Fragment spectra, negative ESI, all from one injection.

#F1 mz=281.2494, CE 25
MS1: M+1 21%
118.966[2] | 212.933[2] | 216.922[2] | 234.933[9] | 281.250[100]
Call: Reads as inorganic or metal-containing ion. Confidence 0.80. tR 124 s.

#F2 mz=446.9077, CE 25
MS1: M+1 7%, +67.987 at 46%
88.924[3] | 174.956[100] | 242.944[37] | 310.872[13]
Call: Reads as inorganic or metal-containing ion. Confidence 0.80. tR 128 s.

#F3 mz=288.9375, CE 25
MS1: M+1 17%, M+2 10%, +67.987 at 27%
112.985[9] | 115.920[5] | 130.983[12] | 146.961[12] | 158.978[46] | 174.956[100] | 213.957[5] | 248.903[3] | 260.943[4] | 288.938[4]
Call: Reads as inorganic or metal-containing ion. Confidence 0.80. tR 127 s.

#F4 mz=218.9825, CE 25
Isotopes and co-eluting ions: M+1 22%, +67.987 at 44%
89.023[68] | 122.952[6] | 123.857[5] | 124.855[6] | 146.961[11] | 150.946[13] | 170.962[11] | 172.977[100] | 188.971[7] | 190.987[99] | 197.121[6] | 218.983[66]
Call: Reads as inorganic or metal-containing ion. Confidence 0.80. tR 127 s.

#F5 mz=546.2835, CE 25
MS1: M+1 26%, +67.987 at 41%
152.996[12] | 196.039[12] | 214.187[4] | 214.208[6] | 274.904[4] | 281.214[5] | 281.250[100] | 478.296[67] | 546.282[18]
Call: Probably LPE 18:1, C23H46NO7P, as [M-H+HCOONa]-. Another ion of the same compound would help confirm this. Confidence 0.79. tR 130 s.
Peak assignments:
  546.282 = C24H46NNaO9P- (precursor)
  478.296 = C23H45NO7P- (loss of CHNaO2)
  281.250 = C18H33O2-

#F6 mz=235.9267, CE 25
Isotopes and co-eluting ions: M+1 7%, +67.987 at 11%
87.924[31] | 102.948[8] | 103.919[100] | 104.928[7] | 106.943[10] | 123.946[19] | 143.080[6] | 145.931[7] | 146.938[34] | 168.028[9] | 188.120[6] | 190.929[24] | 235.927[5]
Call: Reads as inorganic or metal-containing ion. Confidence 0.80. tR 128 s.

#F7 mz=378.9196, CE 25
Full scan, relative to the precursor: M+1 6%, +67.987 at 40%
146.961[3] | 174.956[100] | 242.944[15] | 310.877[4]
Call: Reads as inorganic or metal-containing ion. Confidence 0.80. tR 126 s.

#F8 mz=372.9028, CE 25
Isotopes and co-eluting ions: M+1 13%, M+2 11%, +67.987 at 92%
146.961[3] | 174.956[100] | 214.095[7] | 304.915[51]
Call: Reads as inorganic or metal-containing ion. This scan alone may not settle the call. Confidence 0.78. tR 126 s.

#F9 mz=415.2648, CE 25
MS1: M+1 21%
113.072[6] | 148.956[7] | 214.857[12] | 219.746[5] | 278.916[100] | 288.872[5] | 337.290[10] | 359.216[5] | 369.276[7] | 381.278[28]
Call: Ion C21H39N2O4S-, likely [M-H]- of C21H40N2O4S; structure open. Some main peaks are unassigned, so the spectrum may be mixed. tR 126 s.

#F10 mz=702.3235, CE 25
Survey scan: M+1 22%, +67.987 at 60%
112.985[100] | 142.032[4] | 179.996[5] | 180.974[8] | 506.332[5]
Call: Formula: undetermined. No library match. tR 124 s.

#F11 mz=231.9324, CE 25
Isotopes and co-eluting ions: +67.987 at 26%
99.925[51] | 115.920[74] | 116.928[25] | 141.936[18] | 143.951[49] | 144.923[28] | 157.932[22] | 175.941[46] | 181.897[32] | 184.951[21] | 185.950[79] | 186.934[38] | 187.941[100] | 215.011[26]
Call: Reads as inorganic or metal-containing ion. Confidence 0.80. tR 125 s.

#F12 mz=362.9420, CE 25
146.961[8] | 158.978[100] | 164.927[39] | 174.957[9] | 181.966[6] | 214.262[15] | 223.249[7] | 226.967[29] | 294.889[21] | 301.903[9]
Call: Reads as inorganic or metal-containing ion. Confidence 0.80. The spectrum may be mixed. tR 129 s.

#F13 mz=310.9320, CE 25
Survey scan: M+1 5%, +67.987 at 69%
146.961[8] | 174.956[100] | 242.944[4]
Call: Reads as inorganic or metal-containing ion. Confidence 0.80. tR 128 s.

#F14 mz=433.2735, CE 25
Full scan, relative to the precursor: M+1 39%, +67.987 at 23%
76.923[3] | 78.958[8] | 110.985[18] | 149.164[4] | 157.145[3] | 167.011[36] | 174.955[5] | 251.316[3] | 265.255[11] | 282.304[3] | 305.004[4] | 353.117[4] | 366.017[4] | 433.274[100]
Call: Best ion formula, uncertain: C22H42O6P-. Confidence 0.85. tR 128 s.
Peak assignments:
  433.274 = C22H42O6P- (precursor)
  265.255 = C18H33O- (loss of C4H9O5P)
  167.011 = C4H8O5P-

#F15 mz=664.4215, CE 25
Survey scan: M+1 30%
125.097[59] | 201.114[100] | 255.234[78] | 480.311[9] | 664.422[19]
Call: Ion C33H63NO10P-, likely [M-H]- of C33H64NO10P; structure open. Likely class: Glycerophospholipids. Confidence 0.99. tR 125 s.
Peak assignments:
  664.422 = C33H63NO10P- (precursor)
  480.311 = C23H47NO7P- (loss of C10H16O3)
  255.234 = C16H31O2-
  201.114 = C10H17O4-
  125.097 = C8H13O-

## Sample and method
Sample origin: Homo sapiens
Mass spectrometer: ABI Sciex 6600 TripleTOF
Run details: genotype: circLARP2 knockout; strain: PLC/PRF/5 (PLC) hepatocellular carcinoma cell line; material: Cultured cells; chromatography: HILIC; ACQUITY UPLC BEH Amide (100 x 2.1mm,1.7um)
Data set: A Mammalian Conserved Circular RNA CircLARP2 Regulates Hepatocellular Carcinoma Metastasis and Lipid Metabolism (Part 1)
